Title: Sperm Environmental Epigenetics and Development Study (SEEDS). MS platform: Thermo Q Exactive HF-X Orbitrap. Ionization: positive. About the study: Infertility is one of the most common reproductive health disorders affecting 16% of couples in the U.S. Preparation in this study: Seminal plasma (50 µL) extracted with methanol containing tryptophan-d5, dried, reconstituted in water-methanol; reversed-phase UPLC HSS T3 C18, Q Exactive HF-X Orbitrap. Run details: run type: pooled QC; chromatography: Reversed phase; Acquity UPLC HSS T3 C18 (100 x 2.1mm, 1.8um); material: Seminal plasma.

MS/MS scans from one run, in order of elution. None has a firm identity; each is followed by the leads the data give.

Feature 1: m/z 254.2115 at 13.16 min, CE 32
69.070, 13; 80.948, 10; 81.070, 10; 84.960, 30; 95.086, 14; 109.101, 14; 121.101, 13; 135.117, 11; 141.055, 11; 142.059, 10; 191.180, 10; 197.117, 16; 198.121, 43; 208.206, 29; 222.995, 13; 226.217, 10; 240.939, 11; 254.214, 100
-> Neutral losses: CH2O2 to 208.206. Small ions: 135.117 C10H15+, 121.101 C9H13+, 109.101 C8H13+, 95.086 C7H11+, 81.070 C6H9+, 69.070 C5H9+. The spectrum may be mixed.

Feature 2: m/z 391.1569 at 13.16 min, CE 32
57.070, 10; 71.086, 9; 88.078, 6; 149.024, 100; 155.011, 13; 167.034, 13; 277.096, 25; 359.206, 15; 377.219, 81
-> Small ions: 71.086 C5H11+, 57.070 C4H9+. The spectrum may be mixed.

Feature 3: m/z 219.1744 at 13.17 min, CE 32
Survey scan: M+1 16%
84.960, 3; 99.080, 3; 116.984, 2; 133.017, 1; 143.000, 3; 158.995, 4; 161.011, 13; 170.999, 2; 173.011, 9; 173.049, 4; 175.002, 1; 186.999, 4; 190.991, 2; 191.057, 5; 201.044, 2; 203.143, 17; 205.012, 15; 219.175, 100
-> Ion C15H23O+, likely [M+H]+ of C15H22O; structure open.

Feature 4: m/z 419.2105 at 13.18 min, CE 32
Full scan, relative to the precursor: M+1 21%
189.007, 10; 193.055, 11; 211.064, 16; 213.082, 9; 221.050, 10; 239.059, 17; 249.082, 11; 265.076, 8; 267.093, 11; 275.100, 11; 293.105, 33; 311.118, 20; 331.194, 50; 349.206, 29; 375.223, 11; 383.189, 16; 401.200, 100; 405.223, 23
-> Neutral losses: H2O to 401.200, 2 H2O to 383.189.

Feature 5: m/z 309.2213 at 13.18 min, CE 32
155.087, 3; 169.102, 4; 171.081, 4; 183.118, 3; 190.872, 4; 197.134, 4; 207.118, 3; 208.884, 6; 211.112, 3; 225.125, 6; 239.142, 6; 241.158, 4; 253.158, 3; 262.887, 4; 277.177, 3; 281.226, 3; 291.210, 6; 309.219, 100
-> Neutral losses: H2O to 291.210, CO to 281.226, C4H8 to 253.158. Small ions: 169.102 C13H13+. The spectrum may be mixed.

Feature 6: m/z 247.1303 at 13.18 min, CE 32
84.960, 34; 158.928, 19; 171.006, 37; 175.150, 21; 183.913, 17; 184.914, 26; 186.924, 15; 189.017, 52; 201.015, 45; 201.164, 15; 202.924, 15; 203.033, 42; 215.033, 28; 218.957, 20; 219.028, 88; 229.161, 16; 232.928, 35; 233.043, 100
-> Not annotated. The spectrum may be mixed.

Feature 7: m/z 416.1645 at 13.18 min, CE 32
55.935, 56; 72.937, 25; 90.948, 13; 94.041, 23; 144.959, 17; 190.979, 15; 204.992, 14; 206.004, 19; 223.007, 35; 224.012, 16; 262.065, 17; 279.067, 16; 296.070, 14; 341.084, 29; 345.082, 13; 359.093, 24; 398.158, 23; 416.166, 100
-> Probably not a sample metabolite as such: iron adduct ion, FeC14H36N2O6S+.

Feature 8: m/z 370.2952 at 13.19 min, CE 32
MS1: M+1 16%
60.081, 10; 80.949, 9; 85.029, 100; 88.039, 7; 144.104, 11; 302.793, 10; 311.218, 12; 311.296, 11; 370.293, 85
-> Candidate ion formulas, none certain: C21H40NO4+, score 0.75. Assuming C21H40NO4+: main product ions: 88.039 C3H6NO2+, 85.029 C4H5O2+, 60.081 C3H10N+.
